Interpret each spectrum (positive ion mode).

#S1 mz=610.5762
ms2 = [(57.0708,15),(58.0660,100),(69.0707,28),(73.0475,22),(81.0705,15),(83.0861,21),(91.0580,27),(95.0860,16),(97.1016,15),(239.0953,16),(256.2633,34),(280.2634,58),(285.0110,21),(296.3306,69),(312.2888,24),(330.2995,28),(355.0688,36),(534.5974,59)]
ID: Ion formula probably C38H76NO4+. Eluted at 918 s.

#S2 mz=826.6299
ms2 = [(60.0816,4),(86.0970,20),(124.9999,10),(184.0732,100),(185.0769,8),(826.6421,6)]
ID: Ion formula probably C47H89NO8P+. Estimated probability 0.87. Eluted at 917 s.
Annotated peaks: 86.0970: C5H12N+; 124.9999: C2H6O4P+; 184.0732: C5H15NO4P+; 826.6421: precursor

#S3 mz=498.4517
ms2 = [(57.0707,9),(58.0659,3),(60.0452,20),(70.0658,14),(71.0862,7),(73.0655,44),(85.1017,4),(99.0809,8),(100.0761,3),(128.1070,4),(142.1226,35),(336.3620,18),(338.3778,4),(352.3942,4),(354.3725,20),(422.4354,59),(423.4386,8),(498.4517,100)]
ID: Ion formula C30H60NO4+; adduct and structure open. Estimated probability 0.92. Eluted at 917 s.
Annotated peaks: 57.0707: C4H9+; 58.0659: C3H8N+; 60.0452: C2H6NO+; 70.0658: C4H8N+; 71.0862: C5H11+; 73.0655: C4H9O+; 85.1017: C6H13+; 99.0809: C6H11O+; 100.0761: C5H10NO+; 128.1070: C7H14NO+; 142.1226: C8H16NO+; 352.3942: C24H50N+; 498.4517: precursor

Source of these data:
Organism or sample type: Homo sapiens
Instrument: Q-Exactive MS
Study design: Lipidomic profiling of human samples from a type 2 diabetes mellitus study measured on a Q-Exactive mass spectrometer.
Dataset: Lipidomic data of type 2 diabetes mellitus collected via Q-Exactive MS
